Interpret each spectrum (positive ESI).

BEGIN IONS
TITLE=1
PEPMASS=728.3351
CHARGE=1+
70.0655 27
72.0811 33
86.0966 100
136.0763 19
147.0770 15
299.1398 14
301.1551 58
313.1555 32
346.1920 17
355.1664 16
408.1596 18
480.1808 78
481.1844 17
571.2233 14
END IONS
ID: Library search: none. No formula scored well. By mass alone: 147.0770 C5H11N2O3+, 136.0763 C8H10NO+, 86.0966 C5H12N+, 72.0811 C4H10N+, 70.0655 C4H8N+. Eluted at 185 s.

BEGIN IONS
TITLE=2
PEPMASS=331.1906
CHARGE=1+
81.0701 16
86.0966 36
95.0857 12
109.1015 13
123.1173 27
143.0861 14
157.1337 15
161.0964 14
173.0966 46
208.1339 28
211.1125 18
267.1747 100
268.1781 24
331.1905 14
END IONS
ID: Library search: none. No formula scored well. Mass differences fit CH2O2 + H2O to 267.1747. By mass alone: 157.1337 C8H17N2O+, 143.0861 C11H11+, 123.1173 C9H15+, 109.1015 C8H13+, 95.0857 C7H11+, 86.0966 C5H12N+, 81.0701 C6H9+. Eluted at 164 s.

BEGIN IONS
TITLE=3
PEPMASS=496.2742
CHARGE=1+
126.0224 100 C2H8NO3S+
159.1170 11 C12H15+
199.1490 12 C15H19+
208.0644 28 C7H14NO4S+
209.1331 17 C16H17+
227.1434 18 C16H19O+
319.2426 13 C24H31+
335.2374 38 C24H31O+
336.2407 11
337.2532 25 C24H33O+
353.2480 13 C24H33O2+
460.2523 10 C26H38NO4S+
462.2682 29
478.2630 15 C26H40NO5S+
END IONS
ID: Likely formula C26H43NO7S ([M+H-H2O]+, ion C26H42NO6S+). Likely class: Steroids and steroid derivatives. Estimated probability 0.79. Eluted at 175 s.
Ranked candidates: CC(CCC(=O)NCCS(=O)(=O)O)C1CCC2C3=CCC4CC(O)CCC4(C)C3=CC(O)C21C as [M+H]+ (in silico), p=0.10; CC(CCC(=O)NCCS(=O)(=O)O)C1CCC2C3C(O)CC4CC(=O)CCC4(C)C3CC(O)C12C as [M+H-H2O]+, p=0.09; other, p=0.81

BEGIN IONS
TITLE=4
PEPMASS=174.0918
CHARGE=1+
70.0655 1
86.0966 9
87.0999 1
88.0217 6
91.0544 1
118.0653 1
125.0030 1
130.0327 5
130.0657 12 C9H8N+
132.1025 2
145.0528 1
146.0605 44 C9H8NO+
147.0638 5
174.0918 100 C11H12NO+ precursor
END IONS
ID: Ion formula probably C11H12NO+. This spectrum alone may not be enough to confirm it. Estimated probability 0.81. Eluted at 169 s.

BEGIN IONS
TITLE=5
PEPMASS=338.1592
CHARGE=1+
96.0810 3
124.0762 100 C7H10NO+
125.0795 8
138.0920 4 C8H12NO+
139.0396 3
164.0708 22 C9H10NO2+
167.0343 3
182.0819 12 C9H12NO3+
187.1489 3
196.0979 4
199.0610 4 C9H11O5+
204.1026 5 C12H14NO2+
306.1333 3
338.1601 4 C17H24NO6+ precursor
END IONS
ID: Likely formula C17H23NO6 ([M+H]+, ion C17H24NO6+). Estimated probability 0.88. Eluted at 181 s.

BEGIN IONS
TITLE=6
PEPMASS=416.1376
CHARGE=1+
72.0812 12 C4H10N+
86.0966 100 C5H12N+
87.1000 9
126.0224 19 C2H8NO3S+
143.1185 18
159.0919 9
171.1127 10
211.0608 18 C10H11O5+
217.0864 10 C13H13O3+
231.1020 26 C14H15O3+
245.1864 10
259.0969 12 C15H15O4+
263.1283 15 C15H19O4+
291.1231 50 C16H19O5+
END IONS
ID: Likely formula C18H25NO8S ([M+H]+, ion C18H26NO8S+). This scan alone may not settle the call. Estimated probability 0.73. Eluted at 173 s.
Ranked candidates for C18H25NO8S [M+H]+: COC1=C(OC)C(=O)C(CC=C(C)CCC(=O)NCCS(=O)(=O)O)=C(C)C1=O (in silico), p=0.15; other, p=0.85

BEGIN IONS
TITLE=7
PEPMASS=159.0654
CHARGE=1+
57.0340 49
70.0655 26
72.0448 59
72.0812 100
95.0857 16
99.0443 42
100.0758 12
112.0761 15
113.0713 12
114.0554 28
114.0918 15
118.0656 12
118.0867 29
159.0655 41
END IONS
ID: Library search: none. No formula scored well. Mass differences fit C2H4O2 to 99.0443. By mass alone: 114.0554 C5H8NO2+, 113.0713 C5H9N2O+, 99.0443 C5H7O2+, 57.0340 C3H5O+. Eluted at 182 s.

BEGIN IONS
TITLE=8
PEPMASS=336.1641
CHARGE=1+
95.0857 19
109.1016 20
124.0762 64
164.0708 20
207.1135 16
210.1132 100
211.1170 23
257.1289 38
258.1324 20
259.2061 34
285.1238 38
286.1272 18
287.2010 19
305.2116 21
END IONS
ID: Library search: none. No formula scored well. By mass alone: 124.0762 C7H10NO+, 109.1016 C8H13+, 95.0857 C7H11+. Eluted at 188 s.

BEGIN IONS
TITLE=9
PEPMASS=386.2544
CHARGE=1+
81.0701 4
86.0966 6
126.0224 10
165.0914 100 C10H13O2+
166.0947 12
180.1025 5 C10H14NO2+
234.0798 13
251.1798 10 C19H23+
261.1489 10
269.1905 11 C19H25O+
287.2010 5 C19H27O2+
297.1854 5 C20H25O2+
315.1958 6 C20H27O3+
333.2064 4 C20H29O4+
END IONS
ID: Likely formula C20H32O6 ([M+NH4]+, ion C20H36NO6+). This scan alone may not settle the call. Estimated probability 0.89. Eluted at 171 s.

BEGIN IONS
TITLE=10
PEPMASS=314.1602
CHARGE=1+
55.0548 13 C4H7+
83.0857 29 C6H11+
95.0857 5 C7H11+
107.0859 5 C8H11+
126.0918 100 C7H12NO+
127.0951 9
196.1339 8 C11H18NO2+
236.1284 17 C13H18NO3+
250.1442 6 C14H20NO3+
269.1904 6
278.1388 12 C15H20NO4+
296.1494 8 C15H22NO5+
297.2216 9
314.1604 13 C15H24NO6+ precursor
END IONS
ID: Composition C15H24NO6+; not identified further. This scan alone may not settle the call. Estimated probability 0.93. Eluted at 170 s.

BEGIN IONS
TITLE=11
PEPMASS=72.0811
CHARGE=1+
53.0392 2
55.0185 2
55.0548 70 C4H7+
56.0501 2
56.0582 4
57.0579 22
58.0612 1
72.0812 100 C4H10N+ precursor
END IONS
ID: Ion formula probably C4H10N+. Estimated probability 0.87. Eluted at 172 s.

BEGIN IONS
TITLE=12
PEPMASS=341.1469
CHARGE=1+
81.0702 8 C6H9+
86.0966 15 C5H12N+
93.0701 7 C7H9+
95.0857 10 C7H11+
105.0702 8 C8H9+
107.0858 12 C8H11+
109.1016 9 C8H13+
119.0860 8 C9H11+
133.1016 8 C10H13+
135.1174 7 C10H15+
189.1643 8 C14H21+
217.0713 62 C10H12NNaO3+•
218.0736 6
341.1477 100 C17H22N2NaO4+ precursor
END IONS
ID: Ion formula probably C17H22N2NaO4+. Another ion of the same compound would help confirm this. Estimated probability 0.82. Eluted at 184 s.

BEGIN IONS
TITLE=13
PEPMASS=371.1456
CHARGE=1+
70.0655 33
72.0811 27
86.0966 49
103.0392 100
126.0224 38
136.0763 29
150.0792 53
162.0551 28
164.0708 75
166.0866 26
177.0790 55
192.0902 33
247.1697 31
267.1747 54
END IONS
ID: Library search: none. Tentative formulas, best first: C16H23N2O8+ (score 0.32, explains 80%); C17H27N2O3S2+ (score 0.21, explains 100%). By mass alone: 136.0763 C8H10NO+, 103.0392 C4H7O3+, 86.0966 C5H12N+, 72.0811 C4H10N+, 70.0655 C4H8N+. Eluted at 165 s.

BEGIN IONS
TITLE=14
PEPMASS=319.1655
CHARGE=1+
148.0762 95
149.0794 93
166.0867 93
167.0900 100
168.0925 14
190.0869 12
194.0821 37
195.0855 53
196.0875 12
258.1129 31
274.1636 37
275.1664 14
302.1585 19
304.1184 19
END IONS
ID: Composition C17H23N2O4+; not identified further. This scan alone may not settle the call. Eluted at 178 s.

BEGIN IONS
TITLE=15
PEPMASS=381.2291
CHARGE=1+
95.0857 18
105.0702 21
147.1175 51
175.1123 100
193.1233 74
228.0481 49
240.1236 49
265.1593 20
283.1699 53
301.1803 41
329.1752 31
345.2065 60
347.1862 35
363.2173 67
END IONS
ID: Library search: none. No formula scored well. By mass alone: 147.1175 C11H15+, 105.0702 C8H9+, 95.0857 C7H11+. Eluted at 184 s.

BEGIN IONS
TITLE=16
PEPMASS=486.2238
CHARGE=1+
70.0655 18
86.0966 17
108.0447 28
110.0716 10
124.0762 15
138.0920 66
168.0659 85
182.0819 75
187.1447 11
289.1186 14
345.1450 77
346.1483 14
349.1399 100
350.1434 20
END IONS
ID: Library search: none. Tentative formulas, best first: C25H32N3O7+ (score 0.48, explains 96%). By mass alone: 168.0659 C8H10NO3+, 138.0920 C8H12NO+, 124.0762 C7H10NO+, 110.0716 C5H8N3+, 108.0447 C6H6NO+, 86.0966 C5H12N+, 70.0655 C4H8N+. Eluted at 180 s.

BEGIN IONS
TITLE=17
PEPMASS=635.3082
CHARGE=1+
70.0655 4
86.0966 6 C5H12N+
148.0043 7
148.0762 77 C9H10NO+
166.0866 100 C9H12NO2+
194.0821 47 C10H12NO3+
257.1288 22 C15H17N2O2+
273.1601 41 C16H21N2O2+
291.1706 10 C16H23N2O3+
301.1551 50 C17H21N2O3+
303.1344 17 C16H19N2O4+
319.1656 61 C17H23N2O4+
343.1656 51 C19H23N2O4+
344.1718 20
END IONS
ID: Ion formula probably C34H43N4O8+. Estimated probability 0.71. Eluted at 181 s.

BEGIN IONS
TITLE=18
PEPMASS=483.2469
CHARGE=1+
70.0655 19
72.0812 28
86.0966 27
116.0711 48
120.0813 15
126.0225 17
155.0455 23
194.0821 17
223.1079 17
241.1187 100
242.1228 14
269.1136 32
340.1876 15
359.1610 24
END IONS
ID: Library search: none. No formula scored well. By mass alone: 155.0455 C6H7N2O3+, 120.0813 C8H10N+, 116.0711 C5H10NO2+, 86.0966 C5H12N+, 72.0812 C4H10N+, 70.0655 C4H8N+. Eluted at 194 s.

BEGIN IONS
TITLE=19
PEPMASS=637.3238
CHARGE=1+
148.0761 71 C9H10NO+
149.0793 6
166.0865 100 C9H12NO2+
167.0898 9
194.0820 38 C10H12NO3+
195.0852 4
231.1494 3
273.1600 38 C16H21N2O2+
274.1635 7
291.1706 10 C16H23N2O3+
301.1550 47 C17H21N2O3+
302.1584 9
319.1656 63 C17H23N2O4+
320.1689 12
END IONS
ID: Ion formula probably C34H45N4O8+. Estimated probability 0.51. Eluted at 177 s.

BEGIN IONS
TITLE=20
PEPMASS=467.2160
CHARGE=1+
70.0655 100 C4H8N+
72.0812 14 C4H10N+
86.0966 28 C5H12N+
89.0599 23
120.0812 14 C8H10N+
126.0225 13
130.0656 5 C9H8N+
133.0864 11
159.0920 14 C10H11N2+
170.0603 6 C11H8NO+
177.1126 7
211.1447 30 C11H19N2O2+
230.1138 27
467.2158 86 C24H32N2NaO6+ precursor
END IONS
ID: Ion formula probably C24H32N2NaO6+. Another ion of the same compound would help confirm this. Estimated probability 0.73. Eluted at 169 s.

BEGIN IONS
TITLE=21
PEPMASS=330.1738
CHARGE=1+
81.0701 20 C6H9+
93.0701 26 C7H9+
95.0857 42 C7H11+
107.0858 100 C8H11+
109.1015 30 C8H13+
121.1016 46 C9H13+
126.0224 31 C2H8NO3S+
149.0965 21 C10H13O+
149.1329 93 C11H17+
163.1120 21 C11H15O+
177.1643 24 C13H21+
187.1488 32 C14H19+
205.1593 74 C14H21O+
208.0644 22 C7H14NO4S+
END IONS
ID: Ion formula probably C16H28NO4S+. This scan alone may not settle the call. Estimated probability 0.77. Eluted at 175 s.

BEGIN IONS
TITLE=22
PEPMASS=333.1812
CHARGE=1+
107.0858 19 C8H11+
150.0917 8 C9H12NO+
164.1074 20 C10H14NO+
180.1024 36 C10H14NO2+
194.0820 20 C10H12NO3+
209.1053 100 C11H15NO3+•
210.1134 64 C11H16NO3+
211.1166 8
257.1288 16 C15H17N2O2+
269.1903 8
285.1238 9 C16H17N2O3+
301.1551 13 C17H21N2O3+
303.1344 9 C16H19N2O4+
333.1815 17 C18H25N2O4+ precursor
END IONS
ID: Ion formula probably C18H25N2O4+. Estimated probability 0.52. Eluted at 186 s.

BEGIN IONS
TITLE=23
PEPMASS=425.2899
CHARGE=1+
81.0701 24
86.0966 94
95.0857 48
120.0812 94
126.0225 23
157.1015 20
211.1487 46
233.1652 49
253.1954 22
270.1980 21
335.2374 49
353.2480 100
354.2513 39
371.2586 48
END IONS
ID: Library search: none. No formula scored well. Mass differences fit 3 H2O to 371.2586. By mass alone: 157.1015 C12H13+, 120.0812 C8H10N+, 95.0857 C7H11+, 86.0966 C5H12N+, 81.0701 C6H9+. Eluted at 181 s.

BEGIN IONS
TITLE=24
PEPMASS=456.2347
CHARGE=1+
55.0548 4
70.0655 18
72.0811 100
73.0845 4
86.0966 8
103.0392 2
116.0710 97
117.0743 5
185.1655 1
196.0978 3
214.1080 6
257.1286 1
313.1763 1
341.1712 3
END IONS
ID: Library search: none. Tentative formulas, best first: C21H34N3O8+ (score 0.66, explains 86%). The first would be C21H33N3O8 as [M+H]+. Under C21H34N3O8+: fragments: 214.1080 C10H16NO4+, 116.0710 C5H10NO2+, 86.0966 C5H12N+, 72.0811 C4H10N+, 70.0655 C4H8N+. Eluted at 179 s.

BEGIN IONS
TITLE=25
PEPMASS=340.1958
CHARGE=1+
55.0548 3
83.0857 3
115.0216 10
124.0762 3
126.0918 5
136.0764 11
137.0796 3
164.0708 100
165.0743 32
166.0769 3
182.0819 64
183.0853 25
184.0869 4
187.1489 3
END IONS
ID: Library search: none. Tentative formulas, best first: C18H30NO3S+ (score 0.09, explains 79%). By mass alone: 136.0764 C8H10NO+. Eluted at 167 s.

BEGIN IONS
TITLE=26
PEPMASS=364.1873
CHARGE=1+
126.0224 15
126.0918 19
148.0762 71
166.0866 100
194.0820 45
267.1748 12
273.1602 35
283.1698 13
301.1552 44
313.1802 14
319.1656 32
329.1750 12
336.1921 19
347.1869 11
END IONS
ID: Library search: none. Tentative formulas, best first: C18H26N3O5+ (score 0.62, explains 92%). The first would be C18H25N3O5 as [M+H]+. Under C18H26N3O5+: main product ions: 336.1921 C17H26N3O4+, 319.1656 C17H23N2O4+, 301.1552 C17H21N2O3+, 273.1602 C16H21N2O2+, 194.0820 C10H12NO3+, 166.0866 C9H12NO2+, 148.0762 C9H10NO+, 126.0918 C7H12NO+. Mass differences fit CO to 336.1921, CH3NO to 319.1656. Eluted at 175 s.

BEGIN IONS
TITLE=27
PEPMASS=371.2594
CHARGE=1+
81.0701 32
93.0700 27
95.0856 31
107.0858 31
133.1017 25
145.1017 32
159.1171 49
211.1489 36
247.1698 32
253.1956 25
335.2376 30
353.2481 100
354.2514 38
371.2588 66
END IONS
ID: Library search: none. No formula scored well. Mass differences fit H2O to 353.2481, 2 H2O to 335.2376. By mass alone: 159.1171 C12H15+, 145.1017 C11H13+, 133.1017 C10H13+, 107.0858 C8H11+, 95.0856 C7H11+, 93.0700 C7H9+, 81.0701 C6H9+. Eluted at 180 s.

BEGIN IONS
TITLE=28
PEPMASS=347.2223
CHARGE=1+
81.0701 33 C6H9+
107.0857 28 C8H11+
145.1017 33 C11H13+
147.1172 23 C11H15+
159.1171 54 C12H15+
251.1798 25 C19H23+
257.1288 99
265.1953 31 C20H25+
299.1394 95
311.2009 83 C21H27O2+
317.1500 23
329.2115 100 C21H29O3+
330.2151 26
347.2218 30 C21H31O4+ precursor
END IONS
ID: Likely formula C21H30O4 ([M+H]+, ion C21H31O4+). Estimated probability 0.74. Eluted at 170 s.
Ranked candidates for C21H30O4 [M+H]+: CC12CCC(O)CC1=CCC1C2CCC2(C)C1CC1OC12C(=O)CO, p=0.15; CC12CCC(O)CC1=CCC1C2CCC2(C)C3C4COC12OC3CO4, p=0.13; CC1OC(=O)C23CCC4C(CC=C5CC(O)CCC54C)C2(O)CCC13, p=0.13; other, p=0.59

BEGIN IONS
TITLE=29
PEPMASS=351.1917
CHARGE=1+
95.0857 16 C7H11+
126.0224 38
136.0763 12 C8H10NO+
138.0919 12 C8H12NO+
148.0762 46 C9H10NO+
164.0708 42 C9H10NO2+
166.0867 100 C9H12NO2+
196.0977 28 C10H14NO3+
259.2061 23
273.1602 20 C16H21N2O2+
287.2011 19
291.1707 13 C16H23N2O3+
305.2116 34
306.1737 14
END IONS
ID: Ion formula probably C18H27N2O5+. Estimated probability 0.69. Eluted at 189 s.

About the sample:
Organism: Mus musculus
MS platform: Q Exactive
Run details: material: feces
Title: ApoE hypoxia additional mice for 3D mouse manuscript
